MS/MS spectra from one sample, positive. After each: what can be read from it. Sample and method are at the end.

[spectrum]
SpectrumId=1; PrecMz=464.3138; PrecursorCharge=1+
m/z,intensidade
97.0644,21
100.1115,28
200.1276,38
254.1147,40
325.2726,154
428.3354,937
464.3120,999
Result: Neutral losses: HCl to 428.3354. Ranked ion formulas (unconfirmed): C24H47ClNO5+ (score 0.08, explains 100%). It comes off at 9.2 min.

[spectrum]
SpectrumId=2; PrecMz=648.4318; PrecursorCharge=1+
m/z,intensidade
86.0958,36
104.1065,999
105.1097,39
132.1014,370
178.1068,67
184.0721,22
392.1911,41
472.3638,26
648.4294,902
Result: Fragments with one fitting formula: 132.1014 C6H14NO2+, 104.1065 C5H14NO+. Commonly read as 104.1065 (choline), though other structures fit. It comes off at 9.2 min.

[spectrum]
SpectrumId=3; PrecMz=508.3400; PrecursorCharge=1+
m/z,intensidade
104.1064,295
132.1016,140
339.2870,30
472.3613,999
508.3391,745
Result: Neutral losses: HCl to 472.3613. Fragments with one fitting formula: 132.1016 C6H14NO2+, 104.1064 C5H14NO+. Commonly read as 104.1064 (choline), though other structures fit. It comes off at 9.6 min.

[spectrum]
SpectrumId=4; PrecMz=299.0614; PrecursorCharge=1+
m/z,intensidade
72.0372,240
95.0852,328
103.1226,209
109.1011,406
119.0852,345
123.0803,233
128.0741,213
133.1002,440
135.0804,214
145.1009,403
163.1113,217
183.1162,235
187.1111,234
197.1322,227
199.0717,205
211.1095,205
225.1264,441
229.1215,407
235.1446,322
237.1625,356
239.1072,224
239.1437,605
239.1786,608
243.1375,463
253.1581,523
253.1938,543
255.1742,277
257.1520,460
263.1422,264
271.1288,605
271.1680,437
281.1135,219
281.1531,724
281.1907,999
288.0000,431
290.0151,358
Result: Fragments with one fitting formula: 95.0852 C7H11+. It comes off at 9.7 min.

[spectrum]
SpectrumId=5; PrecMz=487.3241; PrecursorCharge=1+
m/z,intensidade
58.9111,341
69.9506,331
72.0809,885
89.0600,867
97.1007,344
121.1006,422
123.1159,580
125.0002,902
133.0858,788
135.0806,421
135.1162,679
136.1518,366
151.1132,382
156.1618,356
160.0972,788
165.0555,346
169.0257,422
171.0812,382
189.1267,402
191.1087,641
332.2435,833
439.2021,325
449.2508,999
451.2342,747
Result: Tentative composition C24H48NaO8+. Another ion of the same compound would help confirm this. It comes off at 9.8 min.

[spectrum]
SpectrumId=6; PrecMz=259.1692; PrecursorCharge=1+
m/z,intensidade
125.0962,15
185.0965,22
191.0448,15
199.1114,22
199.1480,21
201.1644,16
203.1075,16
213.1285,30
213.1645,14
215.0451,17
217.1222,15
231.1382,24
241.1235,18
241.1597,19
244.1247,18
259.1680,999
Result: Neutral losses: C3H6 to 217.1222, C2H4O2 to 199.1480. Tentative composition C17H23O2+. It comes off at 9.9 min.

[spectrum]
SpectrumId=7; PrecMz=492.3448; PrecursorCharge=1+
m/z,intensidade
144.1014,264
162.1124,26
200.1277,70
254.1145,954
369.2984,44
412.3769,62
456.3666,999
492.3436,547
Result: Neutral losses: HCl to 456.3666. Fragments with one fitting formula: 144.1014 C7H14NO2+. It comes off at 10.1 min.

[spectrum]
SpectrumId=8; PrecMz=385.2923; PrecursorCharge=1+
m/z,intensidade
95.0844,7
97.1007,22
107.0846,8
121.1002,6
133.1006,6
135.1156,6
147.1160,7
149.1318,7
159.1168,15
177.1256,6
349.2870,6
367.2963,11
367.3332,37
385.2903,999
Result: Tentative composition C20H42NaO5+. Another ion of the same compound would help confirm this. It comes off at 10.9 min.

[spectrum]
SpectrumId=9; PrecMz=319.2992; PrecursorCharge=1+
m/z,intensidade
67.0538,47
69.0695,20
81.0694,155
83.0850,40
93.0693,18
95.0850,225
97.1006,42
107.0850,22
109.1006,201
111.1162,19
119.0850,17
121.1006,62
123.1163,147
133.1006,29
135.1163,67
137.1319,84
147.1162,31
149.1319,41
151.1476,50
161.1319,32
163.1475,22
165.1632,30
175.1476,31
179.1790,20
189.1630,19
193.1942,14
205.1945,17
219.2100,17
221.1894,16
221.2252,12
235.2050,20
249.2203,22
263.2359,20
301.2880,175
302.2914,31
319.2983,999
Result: Neutral losses: H2O to 301.2880. Likely formula C22H40O2 ([M+H-H2O]+, ion C22H39O+). Class: Fatty Acyls. It comes off at 11.4 min.

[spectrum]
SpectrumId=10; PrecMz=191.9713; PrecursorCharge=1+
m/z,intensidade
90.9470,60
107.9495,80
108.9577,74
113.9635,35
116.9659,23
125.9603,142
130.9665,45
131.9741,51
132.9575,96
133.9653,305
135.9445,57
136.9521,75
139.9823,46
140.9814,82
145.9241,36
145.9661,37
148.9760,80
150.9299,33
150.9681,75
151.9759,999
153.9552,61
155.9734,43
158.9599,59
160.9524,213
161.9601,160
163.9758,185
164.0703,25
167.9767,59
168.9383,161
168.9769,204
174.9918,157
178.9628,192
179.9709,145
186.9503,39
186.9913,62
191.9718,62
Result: Reads as inorganic or metal-containing ion. It comes off at 14.2 min.

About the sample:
Source given for the study: environmental samples
MS platform: LTQ Orbitrap Elite
Study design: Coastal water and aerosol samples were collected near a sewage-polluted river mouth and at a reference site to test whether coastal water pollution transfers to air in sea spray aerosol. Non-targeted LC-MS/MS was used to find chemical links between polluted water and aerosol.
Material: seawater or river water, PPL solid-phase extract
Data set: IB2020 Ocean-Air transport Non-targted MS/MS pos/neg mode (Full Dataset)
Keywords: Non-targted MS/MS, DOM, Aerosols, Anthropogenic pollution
